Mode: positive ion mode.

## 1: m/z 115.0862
- above 10% of base peak: 58.0654 [C3H8N+ (C2H3NO lost)] 87.0916 [C4H11N2+ (CO lost)] 115.0865 [C5H11N2O+ (precursor)]
- below 10%: 56.0498 [C3H6N+ (C2H5NO lost)]
Tentatively 1,3-Dimethyl-2-imidazolidinone, CN1CCN(C)C1=O (C5H10N2O, [M+H]+). Estimated probability 0.68. Observed at 747 s.
Ranked candidates for C5H10N2O [M+H]+: 1,3-Dimethyl-2-imidazolidinone, CN1CCN(C)C1=O, p=0.68; 1-methylpiperazin-2-one, CN1CCNCC1=O, p=0.07; none of these, p=0.25

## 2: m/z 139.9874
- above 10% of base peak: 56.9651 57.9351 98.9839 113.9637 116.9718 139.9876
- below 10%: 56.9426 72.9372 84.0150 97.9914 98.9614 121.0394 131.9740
Likely inorganic or metal-containing ion. Estimated probability 0.80. Observed at 748 s.

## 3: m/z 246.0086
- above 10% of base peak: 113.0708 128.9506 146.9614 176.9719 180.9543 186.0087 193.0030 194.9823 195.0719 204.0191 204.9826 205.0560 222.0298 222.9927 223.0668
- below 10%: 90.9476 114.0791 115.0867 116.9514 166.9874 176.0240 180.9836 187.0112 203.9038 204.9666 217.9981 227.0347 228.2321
Unknown. Observed at 746 s.

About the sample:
Source: Ceratotherium simum
MS platform: Q Exactive
This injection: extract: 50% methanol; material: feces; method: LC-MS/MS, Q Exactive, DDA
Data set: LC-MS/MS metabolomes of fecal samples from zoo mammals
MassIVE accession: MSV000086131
